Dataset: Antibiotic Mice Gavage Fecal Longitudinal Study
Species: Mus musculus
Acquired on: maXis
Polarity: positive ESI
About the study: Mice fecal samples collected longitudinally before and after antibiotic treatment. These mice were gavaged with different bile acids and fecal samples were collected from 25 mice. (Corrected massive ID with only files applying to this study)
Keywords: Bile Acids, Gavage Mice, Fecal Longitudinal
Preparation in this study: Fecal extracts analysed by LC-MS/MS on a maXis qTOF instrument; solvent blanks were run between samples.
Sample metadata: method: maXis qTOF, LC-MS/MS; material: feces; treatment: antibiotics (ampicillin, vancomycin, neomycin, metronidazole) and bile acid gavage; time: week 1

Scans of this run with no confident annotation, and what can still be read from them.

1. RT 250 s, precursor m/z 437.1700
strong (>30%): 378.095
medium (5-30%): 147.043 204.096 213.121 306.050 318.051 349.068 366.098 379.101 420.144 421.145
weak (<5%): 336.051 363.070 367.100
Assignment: Candidate ion formulas, none certain: C16H29N4O8S+ (63% of fragment height). Losses from the precursor: NH3 to 420.144.

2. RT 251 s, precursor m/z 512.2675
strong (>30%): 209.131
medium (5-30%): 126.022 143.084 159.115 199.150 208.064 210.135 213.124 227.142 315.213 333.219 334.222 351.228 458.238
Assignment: The ion is C26H42NO7S+. A better scan would help confirm this.

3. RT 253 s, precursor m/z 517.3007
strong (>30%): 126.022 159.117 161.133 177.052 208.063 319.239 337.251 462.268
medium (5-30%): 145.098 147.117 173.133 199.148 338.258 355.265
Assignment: [M+H]+ of C26H45NO7S; a weak lead is Taurocholic acid, CC(CCC(=O)NCCS(=O)(=O)O)C1CCC2C3C(O)CC4CC(O)CCC4(C)C3CC(O)C12C or something close to it. The selected precursor is its M+1 isotope peak.

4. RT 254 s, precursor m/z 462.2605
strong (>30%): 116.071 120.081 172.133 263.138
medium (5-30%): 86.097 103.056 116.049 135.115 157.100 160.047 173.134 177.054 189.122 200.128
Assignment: Best ion formula, uncertain: C24H36N3O6+.

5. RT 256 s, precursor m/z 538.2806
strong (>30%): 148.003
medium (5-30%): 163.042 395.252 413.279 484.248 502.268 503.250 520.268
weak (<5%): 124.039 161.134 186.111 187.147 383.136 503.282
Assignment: C26H45NNaO7S+; most likely C26H45NO7S as [M+Na]+. No structure assigned. Likely class: Steroids and steroid derivatives.

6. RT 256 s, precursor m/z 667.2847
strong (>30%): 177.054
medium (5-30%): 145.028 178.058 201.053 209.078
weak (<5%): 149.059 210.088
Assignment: Best ion formula, uncertain: C35H43N2O11+.

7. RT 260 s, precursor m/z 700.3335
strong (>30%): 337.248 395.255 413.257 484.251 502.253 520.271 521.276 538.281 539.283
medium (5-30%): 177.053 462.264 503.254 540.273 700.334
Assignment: [M+Na]+ of C32H55NO12S; a weak lead is CC(CCC(=O)NCCS(=O)(=O)O)C1CCC2C3C(O)CC4CC(OC5OC(CO)C(O)C(O)C5O)CCC4(C)C3CC(O)C12C or something close to it. A better scan would help confirm this.

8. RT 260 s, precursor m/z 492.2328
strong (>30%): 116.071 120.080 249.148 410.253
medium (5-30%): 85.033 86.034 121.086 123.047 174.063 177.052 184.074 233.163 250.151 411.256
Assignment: Fragments with one fitting formula: 120.080 C8H10N+, 116.071 C5H10NO2+. Commonly read as 120.080 (phenylalanine immonium), though other structures fit.

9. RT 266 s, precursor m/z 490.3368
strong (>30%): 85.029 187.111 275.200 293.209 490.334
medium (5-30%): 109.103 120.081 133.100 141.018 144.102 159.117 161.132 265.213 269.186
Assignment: Fragments with one fitting formula: 159.117 C12H15+, 144.102 C7H14NO2+, 120.081 C8H10N+, 85.029 C4H5O2+. Commonly read as 120.081 (phenylalanine immonium), though other structures fit.

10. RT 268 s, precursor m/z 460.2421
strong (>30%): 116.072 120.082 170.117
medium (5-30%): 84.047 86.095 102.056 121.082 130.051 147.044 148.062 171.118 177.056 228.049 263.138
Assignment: The ion is C24H34N3O6+. A better scan would help confirm this.

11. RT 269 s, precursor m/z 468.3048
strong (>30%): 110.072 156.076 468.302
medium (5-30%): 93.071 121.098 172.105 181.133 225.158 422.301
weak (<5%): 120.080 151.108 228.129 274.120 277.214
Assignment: Best ion formula, uncertain: C24H42N3O6+. Likely class: Carboxylic acids and derivatives.
Chance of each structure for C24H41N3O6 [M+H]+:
  CCCCCCCCC1OOC(CCCCCCCC(=O)NC(Cc2cnc[nH]2)C(=O)O)O1 (in silico) (11%)
  not listed (89%)

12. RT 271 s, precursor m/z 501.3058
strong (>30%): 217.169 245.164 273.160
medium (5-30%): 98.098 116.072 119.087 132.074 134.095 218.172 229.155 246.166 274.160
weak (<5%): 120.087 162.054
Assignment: C27H41N4O5+; most likely C27H40N4O5 as [M+H]+. No structure assigned. A better scan would help confirm this.

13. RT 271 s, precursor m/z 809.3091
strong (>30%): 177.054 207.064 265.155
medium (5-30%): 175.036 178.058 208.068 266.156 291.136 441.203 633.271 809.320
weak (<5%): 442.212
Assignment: Best ion formula, uncertain: C41H49N2O15+.

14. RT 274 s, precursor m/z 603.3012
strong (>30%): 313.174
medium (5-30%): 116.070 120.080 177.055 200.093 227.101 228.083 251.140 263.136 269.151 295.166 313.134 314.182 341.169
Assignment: C30H43N4O9+; most likely C30H42N4O9 as [M+H]+. No structure assigned. A better scan would help confirm this.

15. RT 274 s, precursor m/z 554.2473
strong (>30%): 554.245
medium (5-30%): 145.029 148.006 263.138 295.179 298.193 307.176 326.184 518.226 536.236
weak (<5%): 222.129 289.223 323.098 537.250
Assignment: Losses from the precursor: 2 H2O to 518.226.

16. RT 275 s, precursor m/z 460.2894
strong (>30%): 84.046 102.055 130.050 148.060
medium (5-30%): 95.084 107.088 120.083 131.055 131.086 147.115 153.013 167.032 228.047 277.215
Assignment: C23H42NO8+; most likely C23H41NO8 as [M+H]+. No structure assigned.
Chance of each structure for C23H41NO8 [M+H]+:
  O=C(O)CCCCCCCC(O)CCCCCCCCC(=O)NC(CCC(=O)O)C(=O)O (in silico) (7%)
  CCCCCCCCC1OOC(CCCCCCCC(=O)NC(CCC(=O)O)C(=O)O)O1 (in silico) (4%)
  not listed (89%)

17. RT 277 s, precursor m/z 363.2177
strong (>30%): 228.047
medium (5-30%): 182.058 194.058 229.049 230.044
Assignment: Best ion formula, uncertain: C21H31O5+. A better scan would help confirm this. Much of the strong signal is not assigned to this ion.

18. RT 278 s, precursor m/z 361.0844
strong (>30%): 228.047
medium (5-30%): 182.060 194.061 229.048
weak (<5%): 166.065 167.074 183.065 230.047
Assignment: C17H17N2O5S+; most likely C17H16N2O5S as [M+H]+. No structure assigned.

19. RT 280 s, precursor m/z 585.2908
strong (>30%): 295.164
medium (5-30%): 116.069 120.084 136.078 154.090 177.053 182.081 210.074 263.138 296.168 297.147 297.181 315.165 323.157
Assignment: C30H41N4O8+; most likely C30H40N4O8 as [M+H]+. No structure assigned. A better scan would help confirm this.

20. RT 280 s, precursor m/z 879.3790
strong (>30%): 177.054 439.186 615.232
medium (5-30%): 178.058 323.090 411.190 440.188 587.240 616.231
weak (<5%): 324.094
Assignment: C48H55N4O12+; most likely C48H54N4O12 as [M+H]+. No structure assigned.

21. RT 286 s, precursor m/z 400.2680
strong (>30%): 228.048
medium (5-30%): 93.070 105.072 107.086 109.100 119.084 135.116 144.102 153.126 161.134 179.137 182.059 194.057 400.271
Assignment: Best ion formula, uncertain: C21H38NO6+. Much of the strong signal is not assigned to this ion.

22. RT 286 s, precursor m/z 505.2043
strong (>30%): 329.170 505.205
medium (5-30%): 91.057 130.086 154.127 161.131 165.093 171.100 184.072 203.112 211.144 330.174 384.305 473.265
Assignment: Best ion formula, uncertain: C24H34NaO10+. A better scan would help confirm this.

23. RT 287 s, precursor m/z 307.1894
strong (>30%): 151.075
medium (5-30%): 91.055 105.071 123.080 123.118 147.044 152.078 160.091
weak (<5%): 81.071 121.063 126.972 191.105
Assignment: C18H27O4+; most likely C18H26O4 as [M+H]+. No structure assigned. A better scan would help confirm this.
Chance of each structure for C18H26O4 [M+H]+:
  5'-Carboxy-gamma-chromanol, Cc1c(O)cc2c(c1C)OC(C)(CCCC(C)C(=O)O)CC2 (29%)
  not listed (71%)

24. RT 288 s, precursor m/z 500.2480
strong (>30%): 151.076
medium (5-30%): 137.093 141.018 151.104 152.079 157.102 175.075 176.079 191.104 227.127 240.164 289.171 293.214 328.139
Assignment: Best ion formula, uncertain: C24H38NO10+.

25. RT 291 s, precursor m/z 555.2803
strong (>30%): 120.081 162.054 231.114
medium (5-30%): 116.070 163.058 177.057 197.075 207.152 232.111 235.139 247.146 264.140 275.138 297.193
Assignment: Best ion formula, uncertain: C29H39N4O7+.

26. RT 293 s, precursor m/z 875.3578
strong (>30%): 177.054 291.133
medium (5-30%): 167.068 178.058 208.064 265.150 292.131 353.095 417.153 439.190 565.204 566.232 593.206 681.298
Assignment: Best ion formula, uncertain: C46H55N2O15+.

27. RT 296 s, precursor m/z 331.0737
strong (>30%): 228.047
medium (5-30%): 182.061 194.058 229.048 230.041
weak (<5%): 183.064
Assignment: Best ion formula, uncertain: C16H15N2O4S+.

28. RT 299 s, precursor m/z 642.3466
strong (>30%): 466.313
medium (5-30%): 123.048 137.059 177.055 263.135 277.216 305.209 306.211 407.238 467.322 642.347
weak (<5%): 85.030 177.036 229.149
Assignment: Best ion formula, uncertain: C32H52NO12+.

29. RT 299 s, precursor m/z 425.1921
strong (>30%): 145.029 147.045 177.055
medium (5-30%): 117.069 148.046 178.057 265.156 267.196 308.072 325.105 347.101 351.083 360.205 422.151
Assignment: Best ion formula, uncertain: C23H30NaO6+.
